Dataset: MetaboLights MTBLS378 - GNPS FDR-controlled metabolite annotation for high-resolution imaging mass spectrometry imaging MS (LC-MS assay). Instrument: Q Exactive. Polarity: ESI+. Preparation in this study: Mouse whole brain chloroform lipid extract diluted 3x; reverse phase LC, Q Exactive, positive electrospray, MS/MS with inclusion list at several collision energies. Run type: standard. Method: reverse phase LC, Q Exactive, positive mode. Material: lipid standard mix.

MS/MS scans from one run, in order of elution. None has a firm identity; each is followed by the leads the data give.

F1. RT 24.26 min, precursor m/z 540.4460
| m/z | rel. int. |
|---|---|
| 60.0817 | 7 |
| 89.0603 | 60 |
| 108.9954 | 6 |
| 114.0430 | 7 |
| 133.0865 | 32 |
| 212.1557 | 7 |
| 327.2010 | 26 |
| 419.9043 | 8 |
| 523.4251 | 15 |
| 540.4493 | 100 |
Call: Tentatively CCCCCCCCCCCCCCOCCOCCOCCOCCOCCOCCOCCO or a related isomer (C28H58O8, [M+NH4]+). Class: Organooxygen compounds.
Ranked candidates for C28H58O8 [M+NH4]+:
  CCCCCCCCCCCCCCOCCOCCOCCOCCOCCOCCOCCO: 58%
  other: 42%

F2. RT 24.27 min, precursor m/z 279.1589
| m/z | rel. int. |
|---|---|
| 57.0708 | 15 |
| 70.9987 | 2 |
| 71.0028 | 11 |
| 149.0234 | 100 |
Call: C16H23O4+; most likely C16H22O4 as [M+H]+. No structure assigned. Class: Benzene and substituted derivatives.
Peak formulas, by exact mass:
  m/z 57.0708 C4H9+
  m/z 149.0234 C8H5O3+
Ranked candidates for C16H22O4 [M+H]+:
  Dibutyl phthalate, CCCCOC(=O)c1ccccc1C(=O)OCCCC: 30%
  Diisobutyl phthalate, CC(C)COC(=O)c1ccccc1C(=O)OCC(C)C: 9%
  Octyl hydrogen phthalate, CCCCCCCCOC(=O)c1ccccc1C(=O)O: 7%
  other: 54%

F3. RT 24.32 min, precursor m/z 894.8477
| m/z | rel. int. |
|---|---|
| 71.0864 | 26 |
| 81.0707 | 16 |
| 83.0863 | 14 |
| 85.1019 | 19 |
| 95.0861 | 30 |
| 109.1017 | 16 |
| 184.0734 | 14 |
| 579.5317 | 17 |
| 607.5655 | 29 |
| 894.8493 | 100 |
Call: By mass alone: 109.1017 C8H13+, 95.0861 C7H11+, 85.1019 C6H13+, 83.0863 C6H11+, 81.0707 C6H9+, 71.0864 C5H11+.

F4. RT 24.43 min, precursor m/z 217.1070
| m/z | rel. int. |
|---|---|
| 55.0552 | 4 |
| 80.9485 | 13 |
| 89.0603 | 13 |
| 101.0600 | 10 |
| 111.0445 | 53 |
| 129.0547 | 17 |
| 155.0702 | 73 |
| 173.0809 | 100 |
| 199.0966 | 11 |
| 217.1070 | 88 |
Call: [M+H]+ of C10H16O5; best candidate, uncertain: Lactone G (AA-DEG), O=C1CCCCC(=O)OCCOCCO1.
Peak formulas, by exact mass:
  m/z 55.0552 C4H7+
  m/z 89.0603 C4H9O2+
  m/z 101.0600 C5H9O2+
  m/z 111.0445 C6H7O2+
  m/z 129.0547 C6H9O3+ loss of C4H8O2
  m/z 155.0702 C8H11O3+ loss of C2H6O2
  m/z 173.0809 C8H13O4+ loss of C2H4O
  m/z 199.0966 C10H15O4+ loss of H2O
  m/z 217.1070 C10H17O5+ (precursor)
Ranked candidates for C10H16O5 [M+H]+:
  Lactone G (AA-DEG), O=C1CCCCC(=O)OCCOCCO1: 61%
  other: 39%

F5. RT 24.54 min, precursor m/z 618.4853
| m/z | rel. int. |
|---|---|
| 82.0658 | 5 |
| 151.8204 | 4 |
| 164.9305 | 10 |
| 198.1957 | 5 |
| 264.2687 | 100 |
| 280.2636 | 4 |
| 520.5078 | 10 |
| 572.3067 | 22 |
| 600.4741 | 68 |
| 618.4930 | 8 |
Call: Composition C34H69NO6P+; not identified further. This scan alone may not settle the call.

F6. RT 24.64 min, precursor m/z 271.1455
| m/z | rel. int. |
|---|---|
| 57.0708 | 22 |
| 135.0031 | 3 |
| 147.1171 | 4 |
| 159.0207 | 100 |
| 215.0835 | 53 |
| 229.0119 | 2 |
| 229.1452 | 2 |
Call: C14H24O3P+; most likely C14H23O3P as [M+H]+. No structure assigned. Class: Benzene and substituted derivatives.
Peak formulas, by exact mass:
  m/z 57.0708 C4H9+
  m/z 159.0207 C6H8O3P+
  m/z 215.0835 C10H16O3P+ loss of C4H8
Ranked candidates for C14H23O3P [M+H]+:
  (2,4-ditert-butylphenyl) dihydrogen phosphite, CC(C)(C)c1ccc(OP(O)O)c(C(C)(C)C)c1: 19%
  other: 81%

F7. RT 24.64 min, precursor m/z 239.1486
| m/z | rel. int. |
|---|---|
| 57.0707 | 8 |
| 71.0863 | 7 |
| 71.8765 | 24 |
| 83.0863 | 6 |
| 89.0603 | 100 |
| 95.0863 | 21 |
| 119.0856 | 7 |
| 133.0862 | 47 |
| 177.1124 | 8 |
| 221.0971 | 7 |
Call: Candidate ion formulas, none certain: C10H23O6+ 0.82. Top candidate: [M+H]+ of C10H22O6. Under C10H23O6+: fragment formulas: 177.1124 C8H17O4+, 133.0862 C6H13O3+, 119.0856 C9H11+, 95.0863 C7H11+, 89.0603 C4H9O2+, 83.0863 C6H11+, 71.0863 C5H11+, 57.0707 C4H9+.

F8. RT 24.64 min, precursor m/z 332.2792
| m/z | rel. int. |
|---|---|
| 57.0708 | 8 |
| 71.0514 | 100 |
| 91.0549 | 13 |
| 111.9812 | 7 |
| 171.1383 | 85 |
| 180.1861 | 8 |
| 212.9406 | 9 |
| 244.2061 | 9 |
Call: Best ion formula, uncertain: C18H38NO4+.

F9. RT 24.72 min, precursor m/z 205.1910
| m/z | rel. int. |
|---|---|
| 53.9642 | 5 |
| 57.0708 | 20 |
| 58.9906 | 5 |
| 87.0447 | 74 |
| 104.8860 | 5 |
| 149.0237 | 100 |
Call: Best ion formula, uncertain: C10H25N2O2+. This ion alone may not settle the call. Some main peaks are unassigned, so the spectrum may be mixed.

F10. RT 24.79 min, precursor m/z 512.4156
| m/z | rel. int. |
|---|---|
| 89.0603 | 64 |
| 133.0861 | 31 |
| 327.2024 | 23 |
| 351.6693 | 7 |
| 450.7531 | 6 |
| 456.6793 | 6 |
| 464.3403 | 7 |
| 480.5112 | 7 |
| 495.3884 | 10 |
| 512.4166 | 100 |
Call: C26H58NO8+; most likely C26H54O8 as [M+NH4]+. No structure assigned. Class: Organooxygen compounds. This scan alone may not settle the call.
Peak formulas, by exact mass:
  m/z 89.0603 C4H9O2+
  m/z 133.0861 C6H13O3+
  m/z 327.2024 C14H31O8+
  m/z 512.4166 C26H58NO8+ (precursor)
Ranked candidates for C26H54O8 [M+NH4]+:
  Dodecylheptaglycol, CCCCCCCCCCCCOCCOCCOCCOCCOCCOCCOCCO: 14%
  CCCCCCCCCCC(C)OCCOCCOCCOCCOCCOCCOCCO (in silico): 6%
  CCCCCCCC(CCCC)OCCOCCOCCOCCOCCOCCOCCO: 5%
  other: 75%

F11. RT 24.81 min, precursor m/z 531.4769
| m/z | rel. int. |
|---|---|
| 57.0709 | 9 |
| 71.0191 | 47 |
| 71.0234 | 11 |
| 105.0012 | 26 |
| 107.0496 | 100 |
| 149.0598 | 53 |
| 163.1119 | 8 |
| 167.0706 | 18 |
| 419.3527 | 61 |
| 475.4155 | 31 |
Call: [M+H]+ of C35H62O3; probably Irganox 1076, CCCCCCCCCCCCCCCCCCOC(=O)CCc1cc(C(C)(C)C)c(O)c(C(C)(C)C)c1 or a near isomer. Class: Fatty Acyls.
Peak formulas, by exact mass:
  m/z 57.0709 C4H9+
  m/z 107.0496 C7H7O+
  m/z 149.0598 C9H9O2+
  m/z 163.1119 C11H15O+
  m/z 167.0706 C9H11O3+
  m/z 419.3527 C27H47O3+
  m/z 475.4155 C31H55O3+ loss of C4H8
Ranked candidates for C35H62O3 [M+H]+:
  Irganox 1076, CCCCCCCCCCCCCCCCCCOC(=O)CCc1cc(C(C)(C)C)c(O)c(C(C)(C)C)c1: 36%
  other: 64%

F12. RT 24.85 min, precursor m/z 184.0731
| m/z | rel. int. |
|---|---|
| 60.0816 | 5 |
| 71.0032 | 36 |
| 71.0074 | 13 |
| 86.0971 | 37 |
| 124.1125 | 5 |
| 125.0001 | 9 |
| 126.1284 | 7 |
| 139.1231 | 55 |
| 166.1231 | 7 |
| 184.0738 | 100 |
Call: Composition C5H15NO4P+; not identified further. May be an in-source fragment.

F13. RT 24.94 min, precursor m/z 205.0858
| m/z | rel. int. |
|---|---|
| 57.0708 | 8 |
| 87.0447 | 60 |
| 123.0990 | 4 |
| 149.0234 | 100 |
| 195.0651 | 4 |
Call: [M+H-H2O]+ of C12H14O4; probably Monobutyl phthalate, CCCCOC(=O)c1ccccc1C(=O)O or a near isomer.
Peak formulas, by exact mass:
  m/z 57.0708 C4H9+
  m/z 87.0447 C4H7O2+
  m/z 149.0234 C8H5O3+ loss of C4H8
Ranked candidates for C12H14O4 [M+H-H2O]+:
  Monobutyl phthalate, CCCCOC(=O)c1ccccc1C(=O)O: 47%
  other: 53%

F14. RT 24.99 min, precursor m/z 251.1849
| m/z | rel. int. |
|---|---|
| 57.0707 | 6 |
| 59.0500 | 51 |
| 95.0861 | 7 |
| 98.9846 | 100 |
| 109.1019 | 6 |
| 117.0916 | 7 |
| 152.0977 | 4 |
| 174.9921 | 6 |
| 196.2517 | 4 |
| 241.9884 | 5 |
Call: Composition C12H27O5+; not identified further. Some main peaks are unassigned, so the spectrum may be mixed.

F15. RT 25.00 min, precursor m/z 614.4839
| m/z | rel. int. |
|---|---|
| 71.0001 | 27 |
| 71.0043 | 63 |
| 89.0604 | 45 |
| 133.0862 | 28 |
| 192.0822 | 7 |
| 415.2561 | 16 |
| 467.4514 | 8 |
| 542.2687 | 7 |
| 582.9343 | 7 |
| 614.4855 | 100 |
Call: Best ion formula, uncertain: C31H68NO10+.
Peak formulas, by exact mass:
  m/z 89.0604 C4H9O2+
  m/z 133.0862 C6H13O3+
  m/z 415.2561 C18H39O10+
  m/z 614.4855 C31H68NO10+ (precursor)
